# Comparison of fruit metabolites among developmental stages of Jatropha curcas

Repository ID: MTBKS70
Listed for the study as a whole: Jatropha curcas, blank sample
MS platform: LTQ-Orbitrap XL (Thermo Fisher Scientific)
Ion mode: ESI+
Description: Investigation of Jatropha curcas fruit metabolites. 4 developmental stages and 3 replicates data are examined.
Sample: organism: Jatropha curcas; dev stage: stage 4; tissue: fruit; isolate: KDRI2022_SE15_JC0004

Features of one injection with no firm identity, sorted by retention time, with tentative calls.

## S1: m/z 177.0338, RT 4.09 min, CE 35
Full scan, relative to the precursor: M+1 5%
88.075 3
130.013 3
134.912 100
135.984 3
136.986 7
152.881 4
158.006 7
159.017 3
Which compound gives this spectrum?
Reads as inorganic or metal-containing ion. A better scan would help confirm this.

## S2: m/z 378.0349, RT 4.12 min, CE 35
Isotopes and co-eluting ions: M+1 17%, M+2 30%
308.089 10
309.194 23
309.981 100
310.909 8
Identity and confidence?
Reads as inorganic or metal-containing ion.

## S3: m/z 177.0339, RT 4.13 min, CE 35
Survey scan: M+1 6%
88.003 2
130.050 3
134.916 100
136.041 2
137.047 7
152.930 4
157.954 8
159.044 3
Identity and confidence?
Reads as inorganic or metal-containing ion. A better scan would help confirm this.

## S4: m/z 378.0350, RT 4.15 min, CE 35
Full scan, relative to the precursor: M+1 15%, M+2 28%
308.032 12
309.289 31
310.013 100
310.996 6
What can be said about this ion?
Reads as inorganic or metal-containing ion. A better scan would help confirm this.

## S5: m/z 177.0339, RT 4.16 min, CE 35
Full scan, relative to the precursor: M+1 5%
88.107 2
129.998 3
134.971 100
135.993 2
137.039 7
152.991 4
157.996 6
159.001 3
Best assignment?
Reads as inorganic or metal-containing ion. A better scan would help confirm this.

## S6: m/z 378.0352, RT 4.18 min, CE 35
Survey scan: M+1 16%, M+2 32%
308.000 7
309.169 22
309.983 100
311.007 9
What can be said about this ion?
Reads as inorganic or metal-containing ion. A better scan would help confirm this.

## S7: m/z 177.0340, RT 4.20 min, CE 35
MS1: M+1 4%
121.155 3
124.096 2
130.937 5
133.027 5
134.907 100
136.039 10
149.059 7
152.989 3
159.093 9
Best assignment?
Reads as inorganic or metal-containing ion. A better scan would help confirm this.

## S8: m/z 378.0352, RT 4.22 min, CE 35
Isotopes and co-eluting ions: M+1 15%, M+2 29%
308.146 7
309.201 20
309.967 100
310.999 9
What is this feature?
Reads as inorganic or metal-containing ion. A better scan would help confirm this.

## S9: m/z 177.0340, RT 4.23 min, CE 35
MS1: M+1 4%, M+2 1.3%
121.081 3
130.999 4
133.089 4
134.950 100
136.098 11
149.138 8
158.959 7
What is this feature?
Reads as inorganic or metal-containing ion. A better scan would help confirm this.

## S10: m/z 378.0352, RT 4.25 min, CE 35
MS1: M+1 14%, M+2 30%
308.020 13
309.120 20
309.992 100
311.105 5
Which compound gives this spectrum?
Reads as inorganic or metal-containing ion. A better scan would help confirm this.

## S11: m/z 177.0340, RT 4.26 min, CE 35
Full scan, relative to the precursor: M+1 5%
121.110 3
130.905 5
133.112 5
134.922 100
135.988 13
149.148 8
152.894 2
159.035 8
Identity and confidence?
Reads as inorganic or metal-containing ion.

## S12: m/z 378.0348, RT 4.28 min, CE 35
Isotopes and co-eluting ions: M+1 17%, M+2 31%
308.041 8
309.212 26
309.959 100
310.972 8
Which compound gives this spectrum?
Reads as inorganic or metal-containing ion. A better scan would help confirm this.

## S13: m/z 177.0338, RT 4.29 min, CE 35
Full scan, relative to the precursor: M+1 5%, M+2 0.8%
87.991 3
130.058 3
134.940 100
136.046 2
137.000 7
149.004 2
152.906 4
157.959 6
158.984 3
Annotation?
Reads as inorganic or metal-containing ion.

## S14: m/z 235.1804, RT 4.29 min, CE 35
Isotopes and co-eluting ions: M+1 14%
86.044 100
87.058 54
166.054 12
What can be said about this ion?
Ion formula probably C14H23N2O+. Much of the strong signal is not assigned to this ion.

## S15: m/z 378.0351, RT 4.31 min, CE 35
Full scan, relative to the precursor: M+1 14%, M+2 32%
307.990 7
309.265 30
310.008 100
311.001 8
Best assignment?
Reads as inorganic or metal-containing ion. A better scan would help confirm this.

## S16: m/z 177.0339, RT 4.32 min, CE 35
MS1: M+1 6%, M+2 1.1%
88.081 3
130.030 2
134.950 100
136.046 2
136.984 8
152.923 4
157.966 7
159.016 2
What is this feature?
Reads as inorganic or metal-containing ion. A better scan would help confirm this.

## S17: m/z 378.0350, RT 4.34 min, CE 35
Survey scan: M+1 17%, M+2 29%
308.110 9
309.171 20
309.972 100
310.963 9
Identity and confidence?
Reads as inorganic or metal-containing ion.

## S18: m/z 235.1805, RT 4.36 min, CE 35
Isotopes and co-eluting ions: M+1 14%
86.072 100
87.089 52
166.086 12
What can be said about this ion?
Ion formula probably C14H23N2O+.

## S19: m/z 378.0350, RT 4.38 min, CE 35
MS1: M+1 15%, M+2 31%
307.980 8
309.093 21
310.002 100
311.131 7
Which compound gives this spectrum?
Reads as inorganic or metal-containing ion. A better scan would help confirm this.
